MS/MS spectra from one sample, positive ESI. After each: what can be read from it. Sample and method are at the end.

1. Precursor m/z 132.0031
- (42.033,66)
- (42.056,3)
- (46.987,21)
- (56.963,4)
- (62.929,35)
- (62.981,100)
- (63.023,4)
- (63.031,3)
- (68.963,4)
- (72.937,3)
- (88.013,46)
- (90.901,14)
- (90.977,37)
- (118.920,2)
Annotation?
Reads as inorganic or metal-containing ion. Eluted at 1.8 min.

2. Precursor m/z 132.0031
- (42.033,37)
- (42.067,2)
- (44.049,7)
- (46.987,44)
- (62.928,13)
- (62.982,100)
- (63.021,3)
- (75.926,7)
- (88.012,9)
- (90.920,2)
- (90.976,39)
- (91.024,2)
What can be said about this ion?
Reads as inorganic or metal-containing ion. Eluted at 1.9 min.

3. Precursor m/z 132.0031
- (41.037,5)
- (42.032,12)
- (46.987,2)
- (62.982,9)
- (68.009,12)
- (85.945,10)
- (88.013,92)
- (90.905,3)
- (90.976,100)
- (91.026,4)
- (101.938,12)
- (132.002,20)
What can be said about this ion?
Likely salt cluster ion: C3H4NO2Na2+. This scan alone may not settle the call. Eluted at 1.8 min.

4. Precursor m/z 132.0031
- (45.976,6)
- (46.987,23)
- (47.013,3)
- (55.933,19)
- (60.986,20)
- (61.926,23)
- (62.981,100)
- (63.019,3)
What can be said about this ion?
Reads as inorganic or metal-containing ion. Eluted at 1.8 min.

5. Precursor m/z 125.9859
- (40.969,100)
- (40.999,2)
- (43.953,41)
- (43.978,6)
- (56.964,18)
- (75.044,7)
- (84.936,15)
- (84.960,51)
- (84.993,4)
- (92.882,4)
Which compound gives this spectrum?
Reads as inorganic or metal-containing ion. Eluted at 1.6 min.

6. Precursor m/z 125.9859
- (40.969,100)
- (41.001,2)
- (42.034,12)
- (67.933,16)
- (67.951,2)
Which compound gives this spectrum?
Reads as inorganic or metal-containing ion. This scan alone may not settle the call. Eluted at 1.7 min.

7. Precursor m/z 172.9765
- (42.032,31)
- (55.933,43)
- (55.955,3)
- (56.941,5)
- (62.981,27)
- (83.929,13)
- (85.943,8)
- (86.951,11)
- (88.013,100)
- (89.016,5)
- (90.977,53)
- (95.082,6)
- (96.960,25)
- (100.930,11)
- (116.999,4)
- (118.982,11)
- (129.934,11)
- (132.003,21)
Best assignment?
Reads as inorganic or metal-containing ion. Eluted at 1.8 min.

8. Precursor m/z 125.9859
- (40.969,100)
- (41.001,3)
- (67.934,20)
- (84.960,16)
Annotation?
Reads as inorganic or metal-containing ion. Eluted at 1.8 min.

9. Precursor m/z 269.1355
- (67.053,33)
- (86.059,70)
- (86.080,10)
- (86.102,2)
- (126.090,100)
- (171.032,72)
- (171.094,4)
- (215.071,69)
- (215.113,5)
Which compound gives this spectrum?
The ion is C12H22NaO5+. Another ion of the same compound would help confirm this. Much of the strong signal is not assigned to this ion. Eluted at 1.6 min.

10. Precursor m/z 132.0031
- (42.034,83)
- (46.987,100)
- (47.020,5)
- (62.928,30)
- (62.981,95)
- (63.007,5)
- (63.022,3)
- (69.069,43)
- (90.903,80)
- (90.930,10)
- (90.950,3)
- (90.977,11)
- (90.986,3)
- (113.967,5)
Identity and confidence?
Reads as inorganic or metal-containing ion. Eluted at 1.8 min.

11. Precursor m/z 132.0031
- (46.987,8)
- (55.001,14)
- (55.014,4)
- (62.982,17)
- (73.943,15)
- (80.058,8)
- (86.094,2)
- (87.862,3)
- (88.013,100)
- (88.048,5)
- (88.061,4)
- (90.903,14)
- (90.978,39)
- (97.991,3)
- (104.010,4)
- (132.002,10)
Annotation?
Likely salt cluster ion: C3H4NO2Na2+. This scan alone may not settle the call. Eluted at 1.8 min.

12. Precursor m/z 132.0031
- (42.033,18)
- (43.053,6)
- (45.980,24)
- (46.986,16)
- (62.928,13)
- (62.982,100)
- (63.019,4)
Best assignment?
Reads as inorganic or metal-containing ion. Eluted at 1.9 min.

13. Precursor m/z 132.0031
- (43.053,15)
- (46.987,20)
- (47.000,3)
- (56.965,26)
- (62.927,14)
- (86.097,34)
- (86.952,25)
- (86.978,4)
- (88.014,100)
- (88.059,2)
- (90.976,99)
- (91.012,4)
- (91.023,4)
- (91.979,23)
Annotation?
Likely salt cluster ion: C3H4NO2Na2+. Eluted at 1.9 min.

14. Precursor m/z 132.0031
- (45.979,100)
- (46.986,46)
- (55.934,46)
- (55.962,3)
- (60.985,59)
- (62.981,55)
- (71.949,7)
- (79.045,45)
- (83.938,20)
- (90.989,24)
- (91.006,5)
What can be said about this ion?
Reads as inorganic or metal-containing ion. This scan alone may not settle the call. Eluted at 1.7 min.

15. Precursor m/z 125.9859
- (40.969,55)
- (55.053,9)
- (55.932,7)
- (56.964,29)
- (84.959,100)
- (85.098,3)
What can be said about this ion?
Reads as inorganic or metal-containing ion. Eluted at 1.8 min.

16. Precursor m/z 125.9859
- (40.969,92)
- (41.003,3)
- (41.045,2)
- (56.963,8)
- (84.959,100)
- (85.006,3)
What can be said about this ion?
Reads as inorganic or metal-containing ion. Eluted at 1.7 min.

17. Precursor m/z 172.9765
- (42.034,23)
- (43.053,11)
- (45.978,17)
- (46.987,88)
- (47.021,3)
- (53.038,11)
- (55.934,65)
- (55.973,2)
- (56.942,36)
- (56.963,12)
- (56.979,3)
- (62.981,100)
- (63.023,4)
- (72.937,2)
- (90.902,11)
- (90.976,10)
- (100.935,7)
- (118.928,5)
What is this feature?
Reads as inorganic or metal-containing ion. Eluted at 1.8 min.

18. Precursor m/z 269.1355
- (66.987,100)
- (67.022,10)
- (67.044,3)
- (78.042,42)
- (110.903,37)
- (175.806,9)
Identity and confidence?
Best ion formula, uncertain: C12H22NaO5+. Another ion of the same compound would help confirm this. Much of the strong signal is not assigned to this ion. Eluted at 1.7 min.

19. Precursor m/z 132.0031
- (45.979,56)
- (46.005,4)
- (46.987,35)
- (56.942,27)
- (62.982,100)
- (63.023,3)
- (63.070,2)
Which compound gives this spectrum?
Reads as inorganic or metal-containing ion. Eluted at 1.8 min.

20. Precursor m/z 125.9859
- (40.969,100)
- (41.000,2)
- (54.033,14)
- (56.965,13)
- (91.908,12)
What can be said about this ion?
Reads as inorganic or metal-containing ion. Eluted at 1.8 min.

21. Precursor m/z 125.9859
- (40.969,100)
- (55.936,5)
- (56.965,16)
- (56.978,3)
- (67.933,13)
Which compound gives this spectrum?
Reads as inorganic or metal-containing ion. Eluted at 1.9 min.

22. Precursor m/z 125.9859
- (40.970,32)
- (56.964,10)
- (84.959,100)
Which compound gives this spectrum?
Reads as inorganic or metal-containing ion. Eluted at 1.6 min.

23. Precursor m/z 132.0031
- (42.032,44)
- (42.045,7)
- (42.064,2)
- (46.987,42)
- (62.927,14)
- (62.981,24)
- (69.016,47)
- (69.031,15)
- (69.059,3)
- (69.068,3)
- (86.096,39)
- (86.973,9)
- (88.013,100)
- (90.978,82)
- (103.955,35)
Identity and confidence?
Likely salt cluster ion: C3H4NO2Na2+. This scan alone may not settle the call. Eluted at 1.9 min.

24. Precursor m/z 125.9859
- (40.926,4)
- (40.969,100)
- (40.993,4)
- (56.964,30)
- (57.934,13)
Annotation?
Reads as inorganic or metal-containing ion. Eluted at 1.7 min.

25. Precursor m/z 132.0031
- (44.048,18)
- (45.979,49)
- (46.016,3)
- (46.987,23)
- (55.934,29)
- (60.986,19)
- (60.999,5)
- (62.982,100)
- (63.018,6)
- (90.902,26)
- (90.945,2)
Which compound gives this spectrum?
Reads as inorganic or metal-containing ion. Eluted at 1.9 min.

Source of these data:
Organism: Thapsia garganica
Preparation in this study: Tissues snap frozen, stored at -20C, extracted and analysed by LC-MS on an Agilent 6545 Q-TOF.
Data set: Thapsia Chemical Defense
MassIVE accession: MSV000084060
